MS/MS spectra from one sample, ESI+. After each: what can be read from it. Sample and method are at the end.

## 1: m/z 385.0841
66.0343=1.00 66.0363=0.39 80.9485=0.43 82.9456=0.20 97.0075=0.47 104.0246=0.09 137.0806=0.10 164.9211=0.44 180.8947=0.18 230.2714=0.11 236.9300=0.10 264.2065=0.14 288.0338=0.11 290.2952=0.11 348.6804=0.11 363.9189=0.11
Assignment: Ion formula C22H18KO4+; adduct and structure open. Another ion of the same compound would help confirm this. Some main peaks are unassigned, so the spectrum may be mixed. Retention 92 s. Energy setting: 27.5.

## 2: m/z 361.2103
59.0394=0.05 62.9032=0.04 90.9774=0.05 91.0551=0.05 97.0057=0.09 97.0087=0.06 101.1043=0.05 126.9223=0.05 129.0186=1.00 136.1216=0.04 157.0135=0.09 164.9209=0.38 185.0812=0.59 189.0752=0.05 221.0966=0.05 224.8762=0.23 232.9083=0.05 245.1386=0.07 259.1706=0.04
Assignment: Small ions: 157.0135 C6H5O5+, 129.0186 C5H5O4+. Retention 111 s. Energy setting: 27.5.

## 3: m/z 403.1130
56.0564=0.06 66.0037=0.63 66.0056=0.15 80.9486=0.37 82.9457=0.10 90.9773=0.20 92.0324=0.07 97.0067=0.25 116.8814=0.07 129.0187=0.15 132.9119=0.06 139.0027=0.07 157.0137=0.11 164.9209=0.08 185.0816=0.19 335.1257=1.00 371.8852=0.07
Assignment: Small ions: 157.0137 C6H5O5+, 129.0187 C5H5O4+. Retention 102 s. Energy setting: 27.5.

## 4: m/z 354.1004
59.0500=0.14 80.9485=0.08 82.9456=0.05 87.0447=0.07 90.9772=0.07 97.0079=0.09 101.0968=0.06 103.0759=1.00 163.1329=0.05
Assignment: Small ions: 103.0759 C5H11O2+, 101.0968 C6H13O+, 87.0447 C4H7O2+. The spectrum may be mixed. Retention 100 s. Energy setting: 27.5.

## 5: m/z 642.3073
65.9021=0.86 72.0670=0.07 75.0807=0.08[C4H11O+] 91.0549=1.00[C7H7+] 97.0061=0.19 104.8548=0.07 128.9806=0.06 133.1195=0.08 142.8835=0.06 149.0238=0.40[C8H5O3+] 157.9062=0.08 163.9713=0.06 164.9212=0.06 205.0865=0.18[C12H13O3+] 225.2432=0.07 274.7395=0.06 323.7595=0.07 329.2085=0.10 378.2262=0.09 440.7701=0.07 478.9600=0.07
Assignment: Likely Benzyl butyl phthalate, CCCCOC(=O)c1ccccc1C(=O)OCc1ccccc1 or a close isomer (C19H20O4, [2M+NH4]+). Another ion of the same compound would help confirm this. Retention 102 s. Energy setting: 27.5.

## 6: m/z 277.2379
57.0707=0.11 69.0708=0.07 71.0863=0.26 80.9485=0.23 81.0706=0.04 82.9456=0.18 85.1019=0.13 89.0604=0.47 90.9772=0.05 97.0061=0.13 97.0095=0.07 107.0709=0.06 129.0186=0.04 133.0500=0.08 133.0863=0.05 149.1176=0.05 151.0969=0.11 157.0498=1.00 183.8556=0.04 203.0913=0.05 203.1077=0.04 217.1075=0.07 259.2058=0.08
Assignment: C15H33O4+; most likely C15H32O4 as [M+H]+. No structure assigned. Some main peaks are unassigned, so the spectrum may be mixed. Retention 107 s. Energy setting: 27.5.

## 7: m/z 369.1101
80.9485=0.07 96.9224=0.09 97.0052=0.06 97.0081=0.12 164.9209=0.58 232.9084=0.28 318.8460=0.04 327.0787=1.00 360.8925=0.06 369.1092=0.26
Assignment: Ion formula C22H18NaO4+; adduct and structure open. Another ion of the same compound would help confirm this. Some main peaks are unassigned, so the spectrum may be mixed. The spectrum may be mixed. Retention 92 s. Energy setting: 27.5.

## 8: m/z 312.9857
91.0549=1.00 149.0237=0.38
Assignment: Tentative formulas, best first: C8H9O11S+ (78% of fragment height). Small ions: 91.0549 C7H7+. Often a marker: 91.0549 (benzyl or tropylium); isomers are possible. The spectrum may be mixed. Retention 102 s. Energy setting: 27.5.

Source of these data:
Sample origin: Homo sapiens
Acquired on: Thermo Q Exactive Orbitrap
Study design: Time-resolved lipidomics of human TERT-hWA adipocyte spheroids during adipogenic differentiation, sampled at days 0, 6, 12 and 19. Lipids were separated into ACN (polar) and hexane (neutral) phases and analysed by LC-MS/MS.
Run details: time: day 12; strain: TERT-hWA; material: Adipocyte spheroids; extract: ACN phase; method: ACN phase; reversed phase C18; positive mode; treatment: adipogenic differentiation cocktail
Dataset: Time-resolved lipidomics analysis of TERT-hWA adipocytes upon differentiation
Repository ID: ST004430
